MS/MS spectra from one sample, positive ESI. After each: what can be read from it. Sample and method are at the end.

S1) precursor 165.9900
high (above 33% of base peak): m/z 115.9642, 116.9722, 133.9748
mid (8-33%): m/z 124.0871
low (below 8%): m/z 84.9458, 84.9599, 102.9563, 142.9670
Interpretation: Reads as inorganic or metal-containing ion. It comes off at 7.5 min.

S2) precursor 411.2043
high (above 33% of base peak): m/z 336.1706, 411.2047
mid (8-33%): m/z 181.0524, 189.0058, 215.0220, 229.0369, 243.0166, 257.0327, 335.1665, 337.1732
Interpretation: Reads as metal adduct ion. It comes off at 7.5 min.

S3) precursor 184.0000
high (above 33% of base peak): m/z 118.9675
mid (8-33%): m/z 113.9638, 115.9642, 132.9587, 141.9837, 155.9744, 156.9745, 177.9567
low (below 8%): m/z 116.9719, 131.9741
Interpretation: Reads as inorganic or metal-containing ion. It comes off at 7.7 min.

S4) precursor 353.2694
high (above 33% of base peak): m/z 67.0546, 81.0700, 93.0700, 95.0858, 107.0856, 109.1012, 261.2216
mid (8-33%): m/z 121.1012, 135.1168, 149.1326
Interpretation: A weak lead: MG 18:3, C21H36O4, [M+H]+. It comes off at 7.1 min.
Assigned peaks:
- 67.0546 = C5H7+
- 81.0700 = C6H9+
- 93.0700 = C7H9+
- 95.0858 = C7H11+
- 107.0856 = C8H11+
- 109.1012 = C8H13+
- 121.1012 = C9H13+
- 135.1168 = C10H15+
- 149.1326 = C11H17+
- 261.2216 = C18H29O+ (C3H8O3 lost)

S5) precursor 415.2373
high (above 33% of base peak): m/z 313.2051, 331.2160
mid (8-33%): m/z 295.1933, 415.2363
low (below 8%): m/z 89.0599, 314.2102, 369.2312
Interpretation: By mass alone: 89.0599 C4H9O2+. Ranked ion formulas (unconfirmed): C19H35N4O4S+ 0.30. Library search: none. It comes off at 7.6 min.

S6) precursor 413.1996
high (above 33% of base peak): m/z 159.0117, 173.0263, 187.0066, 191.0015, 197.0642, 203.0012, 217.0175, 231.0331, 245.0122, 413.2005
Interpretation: Ranked ion formulas (unconfirmed): C21H33O6S+ 0.80. The first would be C21H32O6S as [M+H]+. If C21H33O6S+: main product ions: 245.0122 C9H9O6S+, 231.0331 C9H11O5S+, 217.0175 C8H9O5S+, 203.0012 C7H7O5S+, 197.0642 C10H13O2S+, 191.0015 C6H7O5S+, 187.0066 C7H7O4S+, 173.0263 C7H9O3S+, 159.0117 C6H7O3S+. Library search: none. It comes off at 7.3 min.

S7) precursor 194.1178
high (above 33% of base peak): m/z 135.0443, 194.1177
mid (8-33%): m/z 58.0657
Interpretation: Tentatively (4-carboxyphenyl)methyl-trimethylazanium, C[N+](C)(C)Cc1ccc(C(=O)O)cc1 (C11H16NO2, [M]+). It comes off at 7.6 min.
Assigned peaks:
- 58.0657 = C3H8N+
- 135.0443 = C8H7O2+ (C3H9N lost)
- 194.1177 = C11H16NO2+ (precursor)
Possible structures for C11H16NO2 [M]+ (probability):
- (4-carboxyphenyl)methyl-trimethylazanium, C[N+](C)(C)Cc1ccc(C(=O)O)cc1: 58%
- (3-carboxyphenyl)methyl-trimethylazanium, C[N+](C)(C)Cc1cccc(C(=O)O)c1: 6%
- something else: 36%

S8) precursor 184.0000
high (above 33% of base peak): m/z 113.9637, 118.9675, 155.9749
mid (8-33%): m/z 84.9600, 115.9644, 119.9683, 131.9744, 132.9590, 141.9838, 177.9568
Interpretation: Reads as inorganic or metal-containing ion. It comes off at 7.2 min.

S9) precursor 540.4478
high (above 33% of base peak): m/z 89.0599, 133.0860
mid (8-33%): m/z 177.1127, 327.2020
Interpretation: [M+NH4]+ of C28H58O8; a weak lead is CCCCCCCCCCCCCCOCCOCCOCCOCCOCCOCCOCCO or something close to it. It comes off at 7.7 min.
Assigned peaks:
- 327.2020 = C14H31O8+
Possible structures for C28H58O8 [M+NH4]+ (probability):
- CCCCCCCCCCCCCCOCCOCCOCCOCCOCCOCCOCCO: 60%
- something else: 40%

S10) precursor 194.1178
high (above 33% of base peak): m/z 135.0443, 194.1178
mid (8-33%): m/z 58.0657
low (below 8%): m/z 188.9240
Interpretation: Tentatively (4-carboxyphenyl)methyl-trimethylazanium, C[N+](C)(C)Cc1ccc(C(=O)O)cc1 (C11H16NO2, [M]+). It comes off at 7.1 min.
Assigned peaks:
- 58.0657 = C3H8N+
- 135.0443 = C8H7O2+ (C3H9N lost)
- 194.1178 = C11H16NO2+ (precursor)
Possible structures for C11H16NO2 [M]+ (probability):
- (4-carboxyphenyl)methyl-trimethylazanium, C[N+](C)(C)Cc1ccc(C(=O)O)cc1: 57%
- (3-carboxyphenyl)methyl-trimethylazanium, C[N+](C)(C)Cc1cccc(C(=O)O)c1: 6%
- something else: 37%

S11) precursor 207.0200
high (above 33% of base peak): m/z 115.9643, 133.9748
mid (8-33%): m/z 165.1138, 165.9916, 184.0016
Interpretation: Reads as inorganic or metal-containing ion. A better scan would help confirm this. It comes off at 7.1 min.

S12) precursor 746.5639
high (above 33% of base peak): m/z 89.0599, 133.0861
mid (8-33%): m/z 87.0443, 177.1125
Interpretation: Likely formula C37H76O13 ([M+NH4]+, ion C37H80NO13+). It comes off at 7.2 min.
Assigned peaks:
- 87.0443 = C4H7O2+
- 89.0599 = C4H9O2+
- 133.0861 = C6H13O3+
- 177.1125 = C8H17O4+
Possible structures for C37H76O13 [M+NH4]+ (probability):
- CCCCCCCCCCCCCOCCOCCOCCOCCOCCOCCOCCOCCOCCOCCOCCOCCO: 46%
- CC(C)CCCCCCCCCCOCCOCCOCCOCCOCCOCCOCCOCCOCCOCCOCCOCCO: 4%
- something else: 50%

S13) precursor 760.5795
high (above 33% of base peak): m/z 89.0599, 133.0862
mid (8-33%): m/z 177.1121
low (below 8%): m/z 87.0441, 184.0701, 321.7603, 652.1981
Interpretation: [M+NH4]+ of C38H78O13; a weak lead is CCCCCCCCCCCCCCOCCOCCOCCOCCOCCOCCOCCOCCOCCOCCOCCOCCO or something close to it. It comes off at 7.6 min.
Assigned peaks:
- 87.0441 = C4H7O2+
- 89.0599 = C4H9O2+
- 133.0862 = C6H13O3+
- 177.1121 = C8H17O4+
Possible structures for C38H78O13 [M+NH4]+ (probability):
- CCCCCCCCCCCCCCOCCOCCOCCOCCOCCOCCOCCOCCOCCOCCOCCOCCO: 65%
- something else: 35%

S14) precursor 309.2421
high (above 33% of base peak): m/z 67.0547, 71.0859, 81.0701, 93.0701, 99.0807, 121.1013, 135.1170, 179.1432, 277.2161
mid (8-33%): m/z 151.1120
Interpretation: A weak lead: FA 18:3;O methyl ester, C19H32O3, [M+H]+. It comes off at 7.5 min.
Assigned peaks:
- 67.0547 = C5H7+
- 71.0859 = C5H11+
- 81.0701 = C6H9+
- 93.0701 = C7H9+
- 99.0807 = C6H11O+
- 121.1013 = C9H13+
- 135.1170 = C10H15+
- 151.1120 = C10H15O+
- 179.1432 = C12H19O+
- 277.2161 = C18H29O2+ (CH4O lost)

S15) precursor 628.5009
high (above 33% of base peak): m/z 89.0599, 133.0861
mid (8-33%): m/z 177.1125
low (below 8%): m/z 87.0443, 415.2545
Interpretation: [M+NH4]+ of C32H66O10; a weak lead is CCCCCCCCCCCCCCOCCOCCOCCOCCOCCOCCOCCOCCOCCO or something close to it. It comes off at 7.7 min.
Assigned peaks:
- 87.0443 = C4H7O2+
- 89.0599 = C4H9O2+
- 133.0861 = C6H13O3+
- 177.1125 = C8H17O4+
- 415.2545 = C18H39O10+
Possible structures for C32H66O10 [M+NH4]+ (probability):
- CCCCCCCCCCCCCCOCCOCCOCCOCCOCCOCCOCCOCCOCCO: 66%
- something else: 34%

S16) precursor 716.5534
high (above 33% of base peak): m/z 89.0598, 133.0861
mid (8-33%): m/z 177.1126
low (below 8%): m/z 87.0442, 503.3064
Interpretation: Likely formula C36H74O12 ([M+NH4]+, ion C36H78NO12+). It comes off at 7.6 min.
Assigned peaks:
- 87.0442 = C4H7O2+
- 89.0598 = C4H9O2+
- 133.0861 = C6H13O3+
- 177.1126 = C8H17O4+
- 503.3064 = C22H47O12+
Possible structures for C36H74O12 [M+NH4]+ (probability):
- CCCCCCCCCCCCCCOCCOCCOCCOCCOCCOCCOCCOCCOCCOCCOCCO: 46%
- something else: 54%

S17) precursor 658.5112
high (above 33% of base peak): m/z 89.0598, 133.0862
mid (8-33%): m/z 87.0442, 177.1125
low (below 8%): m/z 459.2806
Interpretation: Likely formula C33H68O11 ([M+NH4]+, ion C33H72NO11+). It comes off at 7.3 min.
Assigned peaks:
- 87.0442 = C4H7O2+
- 89.0598 = C4H9O2+
- 133.0862 = C6H13O3+
- 177.1125 = C8H17O4+
- 459.2806 = C20H43O11+
Possible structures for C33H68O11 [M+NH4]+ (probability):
- C13-Alcohol-10-ethoxylate, CCCCCCCCCCCCCOCCOCCOCCOCCOCCOCCOCCOCCOCCOCCO: 23%
- CCCCCCCCCCCC(C)OCCOCCOCCOCCOCCOCCOCCOCCOCCOCCO: 20%
- CC(C)CCCCCCCCCCOCCOCCOCCOCCOCCOCCOCCOCCOCCOCCO: 5%
- something else: 52%

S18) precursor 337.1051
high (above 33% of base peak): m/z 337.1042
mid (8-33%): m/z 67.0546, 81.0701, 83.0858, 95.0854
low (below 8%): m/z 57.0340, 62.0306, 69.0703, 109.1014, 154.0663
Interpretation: Likely formula C18H18O5 ([M+Na]+, ion C18H18NaO5+). It comes off at 7.1 min.
Assigned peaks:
- 57.0340 = C3H5O+
- 67.0546 = C5H7+
- 69.0703 = C5H9+
- 81.0701 = C6H9+
- 83.0858 = C6H11+
- 95.0854 = C7H11+
- 109.1014 = C8H13+
- 337.1042 = C18H18NaO5+ (precursor)

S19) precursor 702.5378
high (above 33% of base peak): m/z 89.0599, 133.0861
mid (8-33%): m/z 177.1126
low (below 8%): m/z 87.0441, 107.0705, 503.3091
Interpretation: Tentative composition C35H76NO12+. It comes off at 7.2 min.
Assigned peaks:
- 87.0441 = C4H7O2+
- 89.0599 = C4H9O2+
- 107.0705 = C4H11O3+
- 133.0861 = C6H13O3+
- 177.1126 = C8H17O4+
- 503.3091 = C22H47O12+
Possible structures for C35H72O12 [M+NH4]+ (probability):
- CCCCCCCCCCCCCOCCOCCOCCOCCOCCOCCOCCOCCOCCOCCOCCO: 41%
- something else: 59%

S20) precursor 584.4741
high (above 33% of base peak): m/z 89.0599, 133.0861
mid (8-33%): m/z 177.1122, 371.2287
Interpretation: [M+NH4]+ of C30H62O9; a weak lead is CCCCCCCCCCCCCCOCCOCCOCCOCCOCCOCCOCCOCCO or something close to it. It comes off at 7.7 min.
Assigned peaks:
- 89.0599 = C4H9O2+
- 133.0861 = C6H13O3+
- 177.1122 = C8H17O4+
- 371.2287 = C16H35O9+
Possible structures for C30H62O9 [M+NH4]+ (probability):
- CCCCCCCCCCCCCCOCCOCCOCCOCCOCCOCCOCCOCCO: 60%
- something else: 40%

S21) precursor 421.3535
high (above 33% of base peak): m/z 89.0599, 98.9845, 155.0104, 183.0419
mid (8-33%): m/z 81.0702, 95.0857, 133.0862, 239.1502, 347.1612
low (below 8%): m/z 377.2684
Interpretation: Tentative composition C23H49O6+. Another ion of the same compound would help confirm this. Much of the strong signal is not assigned to this ion. It comes off at 7.4 min.

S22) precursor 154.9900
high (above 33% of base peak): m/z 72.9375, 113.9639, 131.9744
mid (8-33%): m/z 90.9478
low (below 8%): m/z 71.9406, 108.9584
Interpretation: Reads as inorganic or metal-containing ion. It comes off at 7.5 min.

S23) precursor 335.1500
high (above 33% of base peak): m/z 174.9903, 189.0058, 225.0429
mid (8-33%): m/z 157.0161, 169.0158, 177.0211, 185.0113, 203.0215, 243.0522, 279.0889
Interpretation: Reads as nickel adduct ion (NiC16H27N3O+). It comes off at 7.6 min.

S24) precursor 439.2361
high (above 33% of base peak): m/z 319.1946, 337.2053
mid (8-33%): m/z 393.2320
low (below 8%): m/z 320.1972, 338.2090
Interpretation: Mass differences fit CH2O2 to 393.2320. Ranked ion formulas (unconfirmed): C23H36ClN2O4+ 0.12. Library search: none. It comes off at 7.3 min.

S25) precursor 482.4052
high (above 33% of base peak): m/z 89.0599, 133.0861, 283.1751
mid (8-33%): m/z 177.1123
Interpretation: Likely formula C25H52O7 ([M+NH4]+, ion C25H56NO7+). Class: Organooxygen compounds. It comes off at 7.4 min.
Assigned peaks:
- 283.1751 = C12H27O7+
Possible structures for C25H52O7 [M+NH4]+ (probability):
- CCCCCCCCCCCCCOCCOCCOCCOCCOCCOCCO: 27%
- CCCCCCCCCCCC(C)OCCOCCOCCOCCOCCOCCO (in silico): 8%
- something else: 65%

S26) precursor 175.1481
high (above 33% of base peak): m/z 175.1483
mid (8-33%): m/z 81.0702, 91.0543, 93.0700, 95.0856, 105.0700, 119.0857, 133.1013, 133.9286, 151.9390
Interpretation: Composition C13H19+; not identified further. It comes off at 7.3 min.
Assigned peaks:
- 81.0702 = C6H9+ (C7H10 lost)
- 91.0543 = C7H7+ (C6H12 lost)
- 93.0700 = C7H9+ (C6H10 lost)
- 95.0856 = C7H11+ (C6H8 lost)
- 105.0700 = C8H9+ (C5H10 lost)
- 119.0857 = C9H11+ (C4H8 lost)
- 133.1013 = C10H13+ (C3H6 lost)
- 175.1483 = C13H19+ (precursor)

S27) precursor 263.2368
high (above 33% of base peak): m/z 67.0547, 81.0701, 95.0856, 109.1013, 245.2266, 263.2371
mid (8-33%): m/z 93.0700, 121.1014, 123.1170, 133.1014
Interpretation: Composition C18H31O+; not identified further. It comes off at 7.4 min.
Assigned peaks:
- 67.0547 = C5H7+
- 81.0701 = C6H9+
- 93.0700 = C7H9+
- 95.0856 = C7H11+
- 109.1013 = C8H13+
- 121.1014 = C9H13+
- 123.1170 = C9H15+
- 133.1014 = C10H13+
- 245.2266 = C18H29+ (H2O lost)
- 263.2371 = C18H31O+ (precursor)

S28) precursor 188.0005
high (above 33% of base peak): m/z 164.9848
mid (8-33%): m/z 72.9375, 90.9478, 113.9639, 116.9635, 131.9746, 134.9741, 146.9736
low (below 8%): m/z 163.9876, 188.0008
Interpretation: Reads as inorganic or metal-containing ion. It comes off at 7.5 min.

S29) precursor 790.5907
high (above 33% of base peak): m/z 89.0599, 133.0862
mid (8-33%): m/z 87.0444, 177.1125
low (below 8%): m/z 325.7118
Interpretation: Tentative composition C39H84NO14+. It comes off at 7.2 min.
Assigned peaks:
- 87.0444 = C4H7O2+
- 89.0599 = C4H9O2+
- 133.0862 = C6H13O3+
- 177.1125 = C8H17O4+
Possible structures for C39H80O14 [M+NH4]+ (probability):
- CCCCCCCCCCCCCOCCOCCOCCOCCOCCOCCOCCOCCOCCOCCOCCOCCOCCO: 47%
- something else: 53%

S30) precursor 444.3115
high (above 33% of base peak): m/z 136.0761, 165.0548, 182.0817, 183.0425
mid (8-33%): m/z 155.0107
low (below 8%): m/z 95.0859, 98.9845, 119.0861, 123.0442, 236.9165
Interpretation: A weak lead: FA 18:2 amide of tyrosine, C27H41NO4, [M+H]+. It comes off at 7.1 min.
Assigned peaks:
- 95.0859 = C7H11+
- 119.0861 = C9H11+
- 123.0442 = C7H7O2+
- 136.0761 = C8H10NO+
- 165.0548 = C9H9O3+
- 182.0817 = C9H12NO3+

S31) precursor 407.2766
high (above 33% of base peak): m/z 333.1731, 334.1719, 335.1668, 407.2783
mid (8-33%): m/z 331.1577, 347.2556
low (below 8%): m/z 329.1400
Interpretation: Tentative composition C22H40NaO5+. Another ion of the same compound would help confirm this. Much of the strong signal is not assigned to this ion. It comes off at 7.4 min.

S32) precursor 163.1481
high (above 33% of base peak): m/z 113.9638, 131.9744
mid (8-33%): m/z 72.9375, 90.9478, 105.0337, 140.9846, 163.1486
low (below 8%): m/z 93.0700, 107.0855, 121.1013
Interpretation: Composition C12H19+; not identified further. A better scan would help confirm this. Much of the strong signal is not assigned to this ion. It comes off at 7.4 min.

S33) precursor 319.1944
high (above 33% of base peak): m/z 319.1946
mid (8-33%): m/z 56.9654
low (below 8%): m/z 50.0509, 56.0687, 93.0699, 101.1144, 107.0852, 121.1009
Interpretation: By mass alone: 121.1009 C9H13+, 107.0852 C8H11+, 93.0699 C7H9+. No confident formula. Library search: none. It comes off at 7.4 min.

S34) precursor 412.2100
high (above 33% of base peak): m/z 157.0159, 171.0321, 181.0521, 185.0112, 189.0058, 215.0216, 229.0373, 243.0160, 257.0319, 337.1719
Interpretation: Reads as metal adduct ion. It comes off at 7.4 min.

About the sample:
Organism or sample type: Mus musculus
Mass spectrometer: Q Exactive
Extract: methanol-water (1:1)
Material: stomach
Method: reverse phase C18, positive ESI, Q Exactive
Project: ABX 3D Mouse Plates 1-16
MassIVE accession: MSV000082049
